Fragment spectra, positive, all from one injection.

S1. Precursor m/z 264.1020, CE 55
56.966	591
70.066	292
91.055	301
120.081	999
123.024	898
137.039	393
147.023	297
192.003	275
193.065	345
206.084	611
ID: Low-mass fragments fit 91.055 C7H7+, 70.066 C4H8N+. Possible markers: 91.055 (benzyl or tropylium), 70.066 (proline immonium). No formula scored well. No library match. RT = 4.4 min

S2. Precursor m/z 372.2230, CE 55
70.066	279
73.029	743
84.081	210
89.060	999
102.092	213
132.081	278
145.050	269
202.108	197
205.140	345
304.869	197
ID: Ion formula probably C15H34NO9+. Confidence 0.65. RT = 4.4 min.
Assigned peaks: 73.029 C3H5O2+ | 89.060 C4H9O2+ | 145.050 C6H9O4+ | 202.108 C9H16NO4+ (C6H18O5 lost)

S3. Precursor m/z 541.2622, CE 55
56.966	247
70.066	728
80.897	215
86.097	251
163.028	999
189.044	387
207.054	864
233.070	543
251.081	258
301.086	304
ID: Low-mass fragments fit 86.097 C5H12N+, 70.066 C4H8N+. Possible markers: 86.097 (leucine or isoleucine immonium), 70.066 (proline immonium). No formula scored well. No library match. RT = 4.4 min

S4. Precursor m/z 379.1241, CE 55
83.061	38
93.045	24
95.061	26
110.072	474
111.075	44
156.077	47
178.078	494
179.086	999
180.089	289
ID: Low-mass fragments fit 110.072 C5H8N3+. Possible markers: 110.072 (histidine immonium). Ranked ion formulas (unconfirmed): C15H16N8NaO3+ (score 0.09, explains 90%). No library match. The spectrum may be mixed. RT = 5.4 min

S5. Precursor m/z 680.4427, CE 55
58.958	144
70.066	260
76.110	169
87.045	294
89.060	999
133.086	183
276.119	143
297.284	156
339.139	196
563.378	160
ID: Low-mass fragments fit 133.086 C6H13O3+, 89.060 C4H9O2+. Possible markers: 133.086 (polyethylene glycol unit), 89.060 (polyethylene glycol unit). No formula scored well. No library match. RT = 4.8 min

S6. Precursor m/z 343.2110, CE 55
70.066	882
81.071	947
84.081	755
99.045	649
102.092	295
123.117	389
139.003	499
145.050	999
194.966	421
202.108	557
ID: Low-mass fragments fit 123.117 C9H15+, 102.092 C5H12NO+, 99.045 C5H7O2+, 84.081 C5H10N+, 81.071 C6H9+, 70.066 C4H8N+. Possible markers: 84.081 (lysine or pipecolate immonium), 70.066 (proline immonium). No formula scored well. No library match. The spectrum may be mixed. RT = 4.4 min

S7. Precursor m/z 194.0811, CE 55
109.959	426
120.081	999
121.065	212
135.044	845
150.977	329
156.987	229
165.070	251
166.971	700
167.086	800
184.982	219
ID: The ion is C10H12NO3+. Much of the strong signal is not assigned to this ion. RT = 4.7 min

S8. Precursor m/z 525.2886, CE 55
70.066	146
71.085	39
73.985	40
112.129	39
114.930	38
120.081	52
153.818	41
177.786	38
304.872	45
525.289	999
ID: Low-mass fragments fit 120.081 C8H10N+, 71.085 C5H11+. Possible markers: 120.081 (phenylalanine immonium). No formula scored well. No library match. RT = 4.5 min

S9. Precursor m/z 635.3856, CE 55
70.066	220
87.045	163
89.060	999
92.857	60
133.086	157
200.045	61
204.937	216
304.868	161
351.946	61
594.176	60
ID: Low-mass fragments fit 133.086 C6H13O3+, 89.060 C4H9O2+, 87.045 C4H7O2+. Possible markers: 133.086 (polyethylene glycol unit), 89.060 (polyethylene glycol unit). No formula scored well. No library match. RT = 4.8 min

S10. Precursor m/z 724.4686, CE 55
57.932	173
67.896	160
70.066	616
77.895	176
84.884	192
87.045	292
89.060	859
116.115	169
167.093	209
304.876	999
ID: Low-mass fragments fit 89.060 C4H9O2+, 87.045 C4H7O2+, 70.066 C4H8N+. Possible markers: 89.060 (polyethylene glycol unit), 70.066 (proline immonium). No formula scored well. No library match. RT = 4.9 min

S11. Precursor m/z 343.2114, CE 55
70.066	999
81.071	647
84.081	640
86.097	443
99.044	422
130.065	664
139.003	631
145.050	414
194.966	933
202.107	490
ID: Low-mass fragments fit 130.065 C9H8N+, 99.044 C5H7O2+, 86.097 C5H12N+, 84.081 C5H10N+, 81.071 C6H9+. Possible markers: 130.065 (indole methylene), 86.097 (leucine or isoleucine immonium), 84.081 (lysine or pipecolate immonium). No formula scored well. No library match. RT = 4.8 min

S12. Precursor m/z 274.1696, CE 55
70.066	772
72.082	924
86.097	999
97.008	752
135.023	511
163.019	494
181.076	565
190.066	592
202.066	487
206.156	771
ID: Low-mass fragments fit 86.097 C5H12N+, 72.082 C4H10N+. Possible markers: 86.097 (leucine or isoleucine immonium). No formula scored well. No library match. RT = 4.6 min

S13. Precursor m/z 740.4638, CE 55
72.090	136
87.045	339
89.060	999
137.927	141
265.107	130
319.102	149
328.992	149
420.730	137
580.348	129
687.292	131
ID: Likely HO-PEG16-OH, OCCOCCOCCOCCOCCOCCOCCOCCOCCOCCOCCOCCOCCOCCOCCOCCO (C32H66O17, [M+NH4]+). Confidence 0.77. RT = 5.0 min.
Structure candidates for C32H66O17 [M+NH4]+, most likely first: HO-PEG16-OH, OCCOCCOCCOCCOCCOCCOCCOCCOCCOCCOCCOCCOCCOCCOCCOCCO (0.77) | none of these (0.23)
Assigned peaks: 87.045 C4H7O2+ | 89.060 C4H9O2+ from *CCOCCO | 265.107 C14H17O5+

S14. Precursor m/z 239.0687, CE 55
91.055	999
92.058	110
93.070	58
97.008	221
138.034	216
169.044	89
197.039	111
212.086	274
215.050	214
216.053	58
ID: Low-mass fragments fit 93.070 C7H9+, 91.055 C7H7+. Possible markers: 91.055 (benzyl or tropylium). No formula scored well. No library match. RT = 5.4 min

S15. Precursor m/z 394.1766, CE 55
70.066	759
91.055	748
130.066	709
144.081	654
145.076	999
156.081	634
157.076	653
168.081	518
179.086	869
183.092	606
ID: Low-mass fragments fit 157.076 C10H9N2+, 156.081 C11H10N+, 145.076 C9H9N2+, 144.081 C10H10N+, 130.066 C9H8N+, 91.055 C7H7+. Possible markers: 130.066 (indole methylene), 91.055 (benzyl or tropylium). No formula scored well. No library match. RT = 5.3 min

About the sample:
Organism or sample type: Bacteroides thetaiotaomicron
Instrument: Thermo Q-Exactive HF
Preparation in this study: Microbial cells quenched; polyamines Fmoc-derivatized and run on C18 LC-HRMS (positive); polar extracts (MTBE/water) run on ZIC-pHILIC, Q-Exactive HF, 24 h 13C-inulin incubation.
Sample metadata: strain: ATCC 29148; material: microbial cells; time: 24 h; method: Fmoc-derivatization-LC-HRMS; treatment: 13C-labelled inulin tracer
Project: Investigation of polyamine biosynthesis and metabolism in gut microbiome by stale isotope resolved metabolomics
